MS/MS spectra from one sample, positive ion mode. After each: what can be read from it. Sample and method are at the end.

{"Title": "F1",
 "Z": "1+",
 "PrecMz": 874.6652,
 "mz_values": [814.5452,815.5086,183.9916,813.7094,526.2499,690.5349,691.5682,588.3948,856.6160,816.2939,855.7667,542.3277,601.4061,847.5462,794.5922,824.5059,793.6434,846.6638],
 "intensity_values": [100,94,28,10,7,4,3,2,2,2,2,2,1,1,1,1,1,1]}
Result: Ion formula probably C52H93NO7P+. This scan alone may not settle the call. Much of the strong signal is not assigned to this ion. Observed at 22.9 min.

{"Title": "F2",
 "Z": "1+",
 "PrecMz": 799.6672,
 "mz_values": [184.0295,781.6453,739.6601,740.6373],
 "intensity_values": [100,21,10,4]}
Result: Ion formula probably C46H92N2O6P+. This scan alone may not settle the call. Observed at 23.1 min.

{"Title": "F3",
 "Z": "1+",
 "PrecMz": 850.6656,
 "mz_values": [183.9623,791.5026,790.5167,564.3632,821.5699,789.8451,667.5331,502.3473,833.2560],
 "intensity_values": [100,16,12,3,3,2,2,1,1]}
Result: Ion formula probably C50H93NO7P+. This scan alone may not settle the call. Observed at 23.1 min.

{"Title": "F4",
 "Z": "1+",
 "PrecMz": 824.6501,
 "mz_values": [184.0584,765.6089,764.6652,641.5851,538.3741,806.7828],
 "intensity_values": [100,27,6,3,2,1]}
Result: Ion formula probably C48H91NO7P+. This scan alone may not settle the call. Observed at 23.1 min.

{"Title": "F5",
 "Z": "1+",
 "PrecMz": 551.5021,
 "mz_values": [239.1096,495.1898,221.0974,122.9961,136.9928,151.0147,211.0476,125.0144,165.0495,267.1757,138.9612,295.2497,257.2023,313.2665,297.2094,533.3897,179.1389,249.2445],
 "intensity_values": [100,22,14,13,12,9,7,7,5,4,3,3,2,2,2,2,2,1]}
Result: Composition C35H67O4+; not identified further. This scan alone may not settle the call. Observed at 23.1 min.

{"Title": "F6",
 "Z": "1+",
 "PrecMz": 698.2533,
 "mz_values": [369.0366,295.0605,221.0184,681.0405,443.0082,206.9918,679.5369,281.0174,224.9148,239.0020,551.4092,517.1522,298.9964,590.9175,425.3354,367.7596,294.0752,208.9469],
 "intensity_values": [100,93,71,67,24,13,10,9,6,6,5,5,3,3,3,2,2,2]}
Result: Reads as siloxane background ion. This scan alone may not settle the call. Observed at 23.1 min.

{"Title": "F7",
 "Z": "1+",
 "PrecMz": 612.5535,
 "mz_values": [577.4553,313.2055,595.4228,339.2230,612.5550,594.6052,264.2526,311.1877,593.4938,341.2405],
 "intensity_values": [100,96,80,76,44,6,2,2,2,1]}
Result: Ion formula probably C37H74NO5+. This scan alone may not settle the call. Much of the strong signal is not assigned to this ion. Observed at 23.2 min.

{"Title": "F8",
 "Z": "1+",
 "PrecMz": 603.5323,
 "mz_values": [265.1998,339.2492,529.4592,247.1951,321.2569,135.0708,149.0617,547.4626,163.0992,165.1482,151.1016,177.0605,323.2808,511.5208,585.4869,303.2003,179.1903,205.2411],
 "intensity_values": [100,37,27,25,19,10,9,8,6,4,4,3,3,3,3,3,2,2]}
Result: Composition C39H71O4+; not identified further. This scan alone may not settle the call. Much of the strong signal is not assigned to this ion. Observed at 23.3 min.

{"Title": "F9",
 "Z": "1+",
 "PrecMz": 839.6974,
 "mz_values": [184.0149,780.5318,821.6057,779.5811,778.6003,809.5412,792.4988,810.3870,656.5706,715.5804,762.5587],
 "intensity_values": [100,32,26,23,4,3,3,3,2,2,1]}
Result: Likely formula C49H95N2O6P ([M+H]+, ion C49H96N2O6P+). This scan alone may not settle the call. Observed at 23.3 min.
Annotated peaks: 184.0149 C7H7NO3P+

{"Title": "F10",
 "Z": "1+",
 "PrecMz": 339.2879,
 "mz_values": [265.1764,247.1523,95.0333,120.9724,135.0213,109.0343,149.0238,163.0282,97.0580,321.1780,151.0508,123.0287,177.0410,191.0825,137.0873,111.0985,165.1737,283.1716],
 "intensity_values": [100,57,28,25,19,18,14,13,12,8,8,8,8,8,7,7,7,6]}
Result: Composition C21H39O3+; not identified further. This scan alone may not settle the call. Much of the strong signal is not assigned to this ion. Observed at 23.4 min.

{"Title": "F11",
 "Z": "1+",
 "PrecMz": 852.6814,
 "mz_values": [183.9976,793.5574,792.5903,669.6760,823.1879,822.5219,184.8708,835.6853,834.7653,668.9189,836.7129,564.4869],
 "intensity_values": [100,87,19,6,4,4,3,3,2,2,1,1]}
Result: Ion formula probably C50H95NO7P+. This scan alone may not settle the call. Much of the strong signal is not assigned to this ion. Observed at 23.4 min.

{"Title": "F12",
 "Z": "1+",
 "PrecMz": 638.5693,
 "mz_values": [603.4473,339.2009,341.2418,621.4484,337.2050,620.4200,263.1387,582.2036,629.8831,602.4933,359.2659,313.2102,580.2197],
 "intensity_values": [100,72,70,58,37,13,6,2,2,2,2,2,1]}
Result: Ion formula probably C39H76NO5+. This scan alone may not settle the call. Much of the strong signal is not assigned to this ion. Observed at 23.5 min.

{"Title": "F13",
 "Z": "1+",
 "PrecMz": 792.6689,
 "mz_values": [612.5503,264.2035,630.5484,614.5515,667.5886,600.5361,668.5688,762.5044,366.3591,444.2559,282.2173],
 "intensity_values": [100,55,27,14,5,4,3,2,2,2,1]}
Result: Ion formula probably C48H90NO7+. This scan alone may not settle the call. Observed at 23.5 min.

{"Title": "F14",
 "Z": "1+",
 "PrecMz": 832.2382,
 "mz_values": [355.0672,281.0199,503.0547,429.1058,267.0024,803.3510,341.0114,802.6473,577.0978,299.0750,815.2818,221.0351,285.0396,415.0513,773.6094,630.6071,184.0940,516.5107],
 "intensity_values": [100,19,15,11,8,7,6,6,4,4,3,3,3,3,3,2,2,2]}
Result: Reads as siloxane background ion. This scan alone may not settle the call. Observed at 23.5 min.

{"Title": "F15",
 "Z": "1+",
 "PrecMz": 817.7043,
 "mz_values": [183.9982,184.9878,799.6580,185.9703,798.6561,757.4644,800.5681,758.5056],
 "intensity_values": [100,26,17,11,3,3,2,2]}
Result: Ion formula probably C47H96N2O6P+. What was isolated is the M+2 isotope of that ion. Observed at 23.6 min.

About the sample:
MS platform: LTQ Velos ETD
Study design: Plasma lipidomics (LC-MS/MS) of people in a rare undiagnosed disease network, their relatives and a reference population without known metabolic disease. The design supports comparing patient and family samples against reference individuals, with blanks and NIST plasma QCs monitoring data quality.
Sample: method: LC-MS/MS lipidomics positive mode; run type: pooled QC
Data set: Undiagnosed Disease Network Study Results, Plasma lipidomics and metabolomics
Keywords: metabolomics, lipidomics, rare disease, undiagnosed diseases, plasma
